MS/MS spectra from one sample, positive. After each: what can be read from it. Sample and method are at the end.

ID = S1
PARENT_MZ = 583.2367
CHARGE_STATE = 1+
79.0546; 11 C6H7+ | 95.0493; 42 C6H7O+ | 105.0702; 11 C8H9+ | 117.0700; 29 C9H9+ | 129.0699; 12 C10H9+ | 131.0858; 14 C10H11+ | 143.0857; 100 C11H11+ | 155.0858; 12 C12H11+ |
157.1013; 14 C12H13+ | 159.1170; 22 C12H15+ | 183.1168; 14 C14H15+ | 201.1276; 56 C14H17O+ | 283.1311; 18 C16H20NaO3+ | 343.1520; 24 C18H24NaO5+ | 403.1737; 33 C20H28NaO7+ | 463.1948; 46 C22H32NaO9+ |
523.2151; 57 C24H36NaO11+ (loss of C2H4O2) | 583.2375; 76 precursor
$$$$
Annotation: Best ion formula, uncertain: C26H40NaO13+. Confidence 0.74. tR 4.1 min.

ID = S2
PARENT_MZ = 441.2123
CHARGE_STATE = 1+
67.0547; 9 C5H7+ | 71.0497; 11 C4H7O+ | 79.0545; 10 C6H7+ | 81.0701; 17 C6H9+ | 91.0543; 18 C7H7+ | 95.0492; 69 C6H7O+ | 105.0702; 12 C8H9+ | 117.0700; 96 C9H9+ |
121.0650; 12 C8H9O+ | 129.0699; 16 C10H9+ | 131.0856; 29 C10H11+ | 143.0857; 100 C11H11+ | 147.0805; 11 C10H11O+ | 155.0854; 19 C12H11+ | 157.1015; 18 C12H13+ | 159.1171; 27 C12H15+ |
183.1174; 27 C14H15+ | 201.1277; 70 C14H17O+
$$$$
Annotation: Likely formula C22H32O9 ([M+H]+, ion C22H33O9+). Confidence 0.86. tR 4.1 min.

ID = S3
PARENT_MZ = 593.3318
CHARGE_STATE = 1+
123.0422; 5 | 152.0920; 4 C5H14NO4+ | 180.1022; 71 C10H14NO2+ | 301.1223; 8 C21H17O2+ | 301.1549; 100 C17H21N2O3+ | 303.1701; 12 C17H23N2O3+ | 335.1815; 6 | 343.1648; 9 C19H23N2O4+ |
344.1737; 28 C19H24N2O4+• | 377.1964; 12 | 435.2390; 6 C25H31N4O3+ | 583.7437; 5 | 593.3252; 25
$$$$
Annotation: Tentatively Urobilinogen, CCC1=C(C)C(Cc2[nH]c(Cc3[nH]c(CC4NC(=O)C(C)=C4CC)c(C)c3CCC(=O)O)c(CCC(=O)O)c2C)NC1=O (C33H44N4O6, [M+H]+). Confidence 0.61. tR 4.1 min.
Possible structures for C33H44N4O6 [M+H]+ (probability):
  0.61 Urobilinogen, CCC1=C(C)C(Cc2[nH]c(Cc3[nH]c(CC4NC(=O)C(C)=C4CC)c(C)c3CCC(=O)O)c(CCC(=O)O)c2C)NC1=O
  0.04 CCC1=C(C)C(Cc2[nH]c(Cc3[nH]c(CC4NC(=O)C(CC)=C4C)c(C)c3CCC(=O)O)c(CCC(=O)O)c2C)NC1=O
  0.35 something else

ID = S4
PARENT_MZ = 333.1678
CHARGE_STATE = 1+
60.0451; 1 | 81.0701; 2 C6H9+ | 95.0856; 2 C7H11+ | 99.0442; 2 C5H7O2+ | 109.1012; 2 C8H13+ | 121.1010; 2 C9H13+ | 123.0428; 2 | 135.0809; 2 C9H11O+ |
145.1011; 2 C11H13+ | 149.0236; 2 C8H5O3+ | 161.0964; 2 C11H13O+ | 189.1275; 2 C13H17O+ | 269.1054; 2 | 273.1476; 2 | 287.1170; 2 | 315.1612; 1 |
315.1948; 4 | 333.1676; 100 precursor
$$$$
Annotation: Best ion formula, uncertain: C17H26NaO5+. Confidence 0.52. tR 4.1 min.

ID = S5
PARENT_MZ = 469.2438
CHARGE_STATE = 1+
55.0549; 9 C4H7+ | 83.0858; 13 C6H11+ | 93.0699; 11 C7H9+ | 97.1013; 36 C7H13+ | 107.0856; 16 C8H11+ | 109.1015; 9 C8H13+ | 125.0963; 48 C8H13O+ | 133.1014; 23 C10H13+ |
161.0961; 12 C11H13O+ | 179.1067; 10 C11H15O2+ | 189.0908; 10 C12H13O2+ | 189.1122; 31 C9H17O4+ | 211.0933; 13 | 225.1125; 13 C12H17O4+ | 227.1285; 14 C12H19O4+ | 281.1366; 9 |
336.1242; 14 | 469.2411; 100 precursor
$$$$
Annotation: Best ion formula, uncertain: C24H37O9+. Confidence 0.57. tR 4.1 min.

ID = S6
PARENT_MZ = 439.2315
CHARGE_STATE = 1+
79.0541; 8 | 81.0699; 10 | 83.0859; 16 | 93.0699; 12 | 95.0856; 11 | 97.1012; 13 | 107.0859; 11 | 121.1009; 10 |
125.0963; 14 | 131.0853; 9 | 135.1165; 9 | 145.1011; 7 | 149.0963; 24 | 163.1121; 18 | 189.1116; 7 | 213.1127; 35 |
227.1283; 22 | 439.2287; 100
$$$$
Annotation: Candidate ion formulas, none certain: C23H35O8+, score 0.20. Low-mass fragments fit 163.1121 C11H15O+, 149.0963 C10H13O+, 145.1011 C11H13+, 135.1165 C10H15+, 131.0853 C10H11+, 125.0963 C8H13O+, 121.1009 C9H13+, 107.0859 C8H11+, 97.1012 C7H13+, 95.0856 C7H11+, 93.0699 C7H9+, 83.0859 C6H11+, 81.0699 C6H9+, 79.0541 C6H7+. tR 4.1 min.

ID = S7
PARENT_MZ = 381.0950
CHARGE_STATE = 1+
69.0339; 2 | 81.0701; 2 | 93.0698; 2 | 95.0493; 6 C6H7O+ | 95.0858; 2 | 99.0440; 2 | 109.1012; 2 | 111.0803; 2 |
125.0965; 2 | 131.0857; 2 | 143.0854; 2 | 147.0808; 2 | 191.1066; 2 | 201.1278; 3 | 233.0788; 100 C11H14NaO4+ | 321.1681; 2 |
363.2165; 2 | 381.0950; 94 precursor
$$$$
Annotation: Best ion formula, uncertain: C19H18NaO7+. A better scan would help confirm this. Confidence 0.73. tR 4.1 min.

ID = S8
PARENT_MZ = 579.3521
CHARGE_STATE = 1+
81.0703; 10 C6H9+ | 83.0495; 14 C5H7O+ | 95.0493; 27 C6H7O+ | 96.0527; 14 | 143.0857; 27 C11H11+ | 144.0896; 17 | 193.1201; 10 C10H18NaO2+ | 201.1279; 25 C14H17O+ |
202.1315; 36 | 262.1538; 10 | 363.2142; 35 C19H32NaO5+ | 372.8241; 21 | 377.2295; 16 C20H34NaO5+ | 379.2095; 13 C19H32NaO6+ | 437.2499; 38 C22H38NaO7+ | 463.2683; 35 C24H40NaO7+ |
521.3045; 17 | 579.3535; 100 precursor
$$$$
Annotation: Best ion formula, uncertain: C30H52NaO9+. Confidence 0.56. tR 4.2 min.
Possible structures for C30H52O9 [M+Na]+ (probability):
  0.19 CC(C)(C=CCC(C)(O)C1CCC(C)(C2CCC(C3(C)CCC(C(C)(O)CC=CC(C)(C)OO)O3)O2)O1)OO
  0.81 something else

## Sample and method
Source: Homo sapiens
MS platform: Q Exactive
Time: day 14
Clinical group: Staphylococcus aureus device infection
Extract: ethanol-water (9:1)
Method: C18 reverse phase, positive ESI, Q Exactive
Treatment: bacteriophage therapy with antibiotics
Material: feces swab
Data set: Bacteriophage
